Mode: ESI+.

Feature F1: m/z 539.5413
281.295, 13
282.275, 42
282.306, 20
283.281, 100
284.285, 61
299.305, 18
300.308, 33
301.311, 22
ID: Tentative composition C34H69N2O2+. What was isolated is the M+2 isotope of that ion. Retention time: 777 s.

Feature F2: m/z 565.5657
281.294, 26 C18H37N2+
282.278, 88 C18H36NO+
299.305, 30 C18H39N2O+
309.325, 23 C20H41N2+
310.309, 100 C20H40NO+
327.336, 29 C20H43N2O+
ID: Likely N-[2-(hexadecanoylamino)ethyl]octadecanamide, CCCCCCCCCCCCCCCCCC(=O)NCCNC(=O)CCCCCCCCCCCCCCC or a close isomer (C36H72N2O2, [M+H]+). Class: Fatty Acyls. Confidence 0.73. Retention time: 779 s.
Possible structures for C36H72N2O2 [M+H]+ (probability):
- N-[2-(hexadecanoylamino)ethyl]octadecanamide, CCCCCCCCCCCCCCCCCC(=O)NCCNC(=O)CCCCCCCCCCCCCCC: 73%
- other: 27%

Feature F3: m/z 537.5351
68.045, 4
75.059, 4
132.122, 4
140.010, 3
150.811, 6
208.040, 4
210.998, 3
244.165, 4
281.293, 31 C18H37N2+
282.278, 100 C18H36NO+
299.304, 33 C18H39N2O+
330.304, 4
341.154, 3
355.791, 3
428.257, 3
473.409, 3
486.210, 4
ID: Likely formula C34H68N2O2 ([M+H]+, ion C34H69N2O2+). A better scan would help confirm this. Confidence 0.75. Retention time: 781 s.
Possible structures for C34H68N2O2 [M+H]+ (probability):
- N-[2-(hexadecanoylamino)ethyl]hexadecanamide, CCCCCCCCCCCCCCCC(=O)NCCNC(=O)CCCCCCCCCCCCCCC: 35%
- 2-hexyl-N-[2-(2-hexyldecanoylamino)ethyl]decanamide, CCCCCCCCC(CCCCCC)C(=O)NCCNC(=O)C(CCCCCC)CCCCCCCC: 7%
- other: 58%

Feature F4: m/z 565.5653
281.294, 25 C18H37N2+
282.278, 100 C18H36NO+
283.281, 22
299.304, 35 C18H39N2O+
300.308, 7
309.325, 25 C20H41N2+
310.308, 96 C20H40NO+
311.312, 24
327.336, 31 C20H43N2O+
328.339, 8
ID: Likely N-[2-(hexadecanoylamino)ethyl]octadecanamide, CCCCCCCCCCCCCCCCCC(=O)NCCNC(=O)CCCCCCCCCCCCCCC or a close isomer (C36H72N2O2, [M+H]+). Class: Fatty Acyls. Confidence 0.73. Retention time: 781 s.
Possible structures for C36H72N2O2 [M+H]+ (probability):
- N-[2-(hexadecanoylamino)ethyl]octadecanamide, CCCCCCCCCCCCCCCCCC(=O)NCCNC(=O)CCCCCCCCCCCCCCC: 73%
- other: 27%

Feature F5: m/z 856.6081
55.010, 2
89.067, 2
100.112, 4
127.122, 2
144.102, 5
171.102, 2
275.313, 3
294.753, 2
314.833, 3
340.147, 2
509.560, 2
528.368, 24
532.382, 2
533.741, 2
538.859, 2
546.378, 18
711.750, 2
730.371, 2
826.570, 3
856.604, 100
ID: By mass alone: 144.102 C7H14NO2+, 127.122 C7H15N2+, 100.112 C6H14N+. Retention time: 787 s.

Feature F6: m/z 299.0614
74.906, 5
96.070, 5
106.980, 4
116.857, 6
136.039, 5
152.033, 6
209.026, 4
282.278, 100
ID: Tentative composition C12H16N2O3PS+. Retention time: 789 s.

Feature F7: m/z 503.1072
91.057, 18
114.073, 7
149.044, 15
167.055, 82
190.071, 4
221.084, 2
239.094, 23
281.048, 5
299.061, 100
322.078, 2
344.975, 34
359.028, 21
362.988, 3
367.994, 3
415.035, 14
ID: Reads as siloxane background ion. Confidence 0.95. Retention time: 790 s.

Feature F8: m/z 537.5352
281.294, 25 C18H37N2+
282.278, 100 C18H36NO+
299.305, 34 C18H39N2O+
ID: Likely N-[2-(hexadecanoylamino)ethyl]hexadecanamide, CCCCCCCCCCCCCCCC(=O)NCCNC(=O)CCCCCCCCCCCCCCC or a close isomer (C34H68N2O2, [M+H]+). Class: Fatty Acyls. Confidence 0.73. Retention time: 794 s.
Possible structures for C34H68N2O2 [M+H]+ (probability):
- N-[2-(hexadecanoylamino)ethyl]hexadecanamide, CCCCCCCCCCCCCCCC(=O)NCCNC(=O)CCCCCCCCCCCCCCC: 73%
- 2-hexyl-N-[2-(2-hexyldecanoylamino)ethyl]decanamide, CCCCCCCCC(CCCCCC)C(=O)NCCNC(=O)C(CCCCCC)CCCCCCCC: 4%
- other: 23%

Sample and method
Source given for the study: environmental samples
Instrument: LTQ Orbitrap Elite
Study design: Marine dissolved organic matter was collected from a pier over a diel cycle in 2022 and profiled by non-targeted LC-MS/MS in positive mode.
Sample metadata: method: positive mode DDA LC-MS/MS, LTQ Orbitrap Elite; extract: PPL solid-phase extraction; setting: coastal pier, diel sampling; material: seawater dissolved organic matter
Project: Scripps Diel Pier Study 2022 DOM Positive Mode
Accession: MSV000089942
